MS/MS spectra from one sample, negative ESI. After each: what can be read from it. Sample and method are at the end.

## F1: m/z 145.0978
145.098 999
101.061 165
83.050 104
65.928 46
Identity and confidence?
Ion C6H13N2O2-, likely [M-H]- of C6H14N2O2; structure open. A better scan would help confirm this. (p = 0.82). Retention time: 732 s. Collision energy 40.
Ranked candidates for C6H14N2O2 [M-H]-: 2-(hydrazinylmethyl)pentanoic acid, CCCC(CNN)C(=O)O (8%); 2-(hydrazinylmethyl)-3-methylbutanoic acid, CC(C)C(CNN)C(=O)O (3%); not listed (89%)

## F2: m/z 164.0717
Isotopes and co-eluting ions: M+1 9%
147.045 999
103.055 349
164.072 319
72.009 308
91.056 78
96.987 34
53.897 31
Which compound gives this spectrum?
Precursor loses NH3 to 147.045. Peaks explained: 147.045 C9H7O2-, 103.055 C8H7-. [M-H]- of C9H11NO2, probably Phenylalanine, NC(Cc1ccccc1)C(=O)O. Class: Carboxylic acids and derivatives. (p = 0.74). Retention time: 725 s. Collision energy 40.
Ranked candidates for C9H11NO2 [M-H]-: Phenylalanine, NC(Cc1ccccc1)C(=O)O (74%); not listed (26%)

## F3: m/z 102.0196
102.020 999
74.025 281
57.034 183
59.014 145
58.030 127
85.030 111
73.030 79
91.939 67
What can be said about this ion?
Precursor loses CO to 74.025, HNCO to 59.014, CO2 to 58.030. Fragment formulas: 74.025 C2H4NO2-, 59.014 C2H3O2-, 58.030 C2H4NO-. [M-H]- of C3H5NO3; best candidate, uncertain: N-formylglycine, O=CNCC(=O)O. Class: Carboxylic acids and derivatives. (p = 0.70). Retention time: 727 s. Collision energy 40.
Ranked candidates for C3H5NO3 [M-H]-: N-formylglycine, O=CNCC(=O)O (70%); not listed (30%)

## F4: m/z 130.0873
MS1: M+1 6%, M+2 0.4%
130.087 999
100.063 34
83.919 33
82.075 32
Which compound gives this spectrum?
Ion formula probably C6H12NO2-. Retention time: 722 s. Collision energy 40.

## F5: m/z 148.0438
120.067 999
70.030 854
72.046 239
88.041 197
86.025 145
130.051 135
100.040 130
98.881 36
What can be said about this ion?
Assigned ions: 72.046 C3H6NO-, 70.030 C3H4NO-. Composition C5H10NO2S-; not identified further. Class: Carboxylic acids and derivatives. (p = 0.94) The spectrum may be mixed. Retention time: 728 s. Collision energy 40.

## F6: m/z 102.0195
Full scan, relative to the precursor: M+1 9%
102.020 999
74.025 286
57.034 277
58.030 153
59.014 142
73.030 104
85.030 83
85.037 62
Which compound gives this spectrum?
Precursor loses CO to 74.025, HNCO to 59.014, CO2 to 58.030. Fragment formulas: 74.025 C2H4NO2-, 59.014 C2H3O2-, 58.030 C2H4NO-. [M-H]- of C3H5NO3; best candidate, uncertain: N-formylglycine, O=CNCC(=O)O. Class: Carboxylic acids and derivatives. (p = 0.70). Retention time: 715 s. Collision energy 40.
Ranked candidates for C3H5NO3 [M-H]-: N-formylglycine, O=CNCC(=O)O (70%); not listed (30%)

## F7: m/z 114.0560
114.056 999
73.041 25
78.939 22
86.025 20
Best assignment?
Precursor loses C2H4 to 86.025. Ion C5H8NO2-, likely [M-H]- of C5H9NO2; structure open. Retention time: 720 s. Collision energy 40.

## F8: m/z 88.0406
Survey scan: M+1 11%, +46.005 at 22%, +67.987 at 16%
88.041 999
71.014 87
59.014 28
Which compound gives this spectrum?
Precursor loses NH3 to 71.014. Peaks explained: 71.014 C3H3O2-, 59.014 C2H3O2-. [M-H]- of C3H7NO2; a weak lead is Alanine, CC(N)C(=O)O or something close to it. Class: Carboxylic acids and derivatives. (p = 0.53). Retention time: 727 s. Collision energy 40.
Ranked candidates for C3H7NO2 [M-H]-: Alanine, CC(N)C(=O)O (41%); beta-Alanine, NCCC(=O)O (6%); not listed (53%)

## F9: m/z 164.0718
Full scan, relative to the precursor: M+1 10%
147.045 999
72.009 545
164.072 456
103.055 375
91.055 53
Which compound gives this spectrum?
Precursor loses NH3 to 147.045. Peaks explained: 147.045 C9H7O2-, 103.055 C8H7-, 91.055 C7H7-, 72.009 C2H2NO2-. [M-H]- of C9H11NO2, probably Phenylalanine, NC(Cc1ccccc1)C(=O)O. Class: Carboxylic acids and derivatives. (p = 0.74). Retention time: 736 s. Collision energy 40.
Ranked candidates for C9H11NO2 [M-H]-: Phenylalanine, NC(Cc1ccccc1)C(=O)O (74%); not listed (26%)

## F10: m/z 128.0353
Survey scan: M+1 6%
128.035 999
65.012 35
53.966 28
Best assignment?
Ion formula probably C5H6NO3-. A better scan would help confirm this. (p = 0.89). Retention time: 735 s. Collision energy 40.

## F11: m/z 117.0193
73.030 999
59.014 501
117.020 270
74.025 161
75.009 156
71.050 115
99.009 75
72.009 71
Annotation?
Precursor loses CO2 to 73.030. Fragment formulas: 99.009 C4H3O3-, 75.009 C2H3O3-, 73.030 C3H5O2-, 59.014 C2H3O2-. [M-H]- of C4H6O4; best candidate, uncertain: Succinic acid, O=C(O)CCC(=O)O. (p = 0.56) The spectrum may be mixed. Retention time: 719 s. Collision energy 40.
Ranked candidates for C4H6O4 [M-H]-: Succinic acid, O=C(O)CCC(=O)O (56%); not listed (44%)

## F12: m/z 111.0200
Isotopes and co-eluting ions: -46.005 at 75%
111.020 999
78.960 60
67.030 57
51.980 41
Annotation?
Precursor loses CO2 to 67.030. Composition C4H3N2O2-; not identified further. Retention time: 720 s. Collision energy 40.

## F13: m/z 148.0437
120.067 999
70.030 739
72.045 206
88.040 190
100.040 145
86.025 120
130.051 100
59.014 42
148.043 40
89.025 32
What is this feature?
Precursor loses CH4S to 100.040. Composition C5H10NO2S-; not identified further. Class: Carboxylic acids and derivatives. (p = 0.94). Retention time: 717 s. Collision energy 40.

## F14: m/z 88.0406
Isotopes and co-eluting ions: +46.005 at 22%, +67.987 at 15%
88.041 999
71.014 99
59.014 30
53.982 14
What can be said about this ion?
Precursor loses NH3 to 71.014. Peaks explained: 71.014 C3H3O2-, 59.014 C2H3O2-. [M-H]- of C3H7NO2; a weak lead is beta-Alanine, NCCC(=O)O or something close to it. (p = 0.57). Retention time: 738 s. Collision energy 40.
Ranked candidates for C3H7NO2 [M-H]-: beta-Alanine, NCCC(=O)O (42%); Alanine, CC(N)C(=O)O (34%); Lactamide, CC(O)C(N)=O (5%); not listed (19%)

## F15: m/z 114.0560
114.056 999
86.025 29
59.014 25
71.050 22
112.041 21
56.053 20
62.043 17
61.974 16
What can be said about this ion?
Precursor loses C2H4 to 86.025, HNCO to 71.050. Fragments: 86.025 C3H4NO2-, 71.050 C4H7O-, 59.014 C2H3O2-. Ion C5H8NO2-, likely [M-H]- of C5H9NO2; structure open. (p = 0.89). Retention time: 732 s. Collision energy 40.
Ranked candidates for C5H9NO2 [M-H]-: 2-formylbutanamide, CCC(C=O)C(N)=O (12%); not listed (88%)

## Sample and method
Species: Mus musculus
Acquired on: Thermo Q Exactive Orbitrap
Preparation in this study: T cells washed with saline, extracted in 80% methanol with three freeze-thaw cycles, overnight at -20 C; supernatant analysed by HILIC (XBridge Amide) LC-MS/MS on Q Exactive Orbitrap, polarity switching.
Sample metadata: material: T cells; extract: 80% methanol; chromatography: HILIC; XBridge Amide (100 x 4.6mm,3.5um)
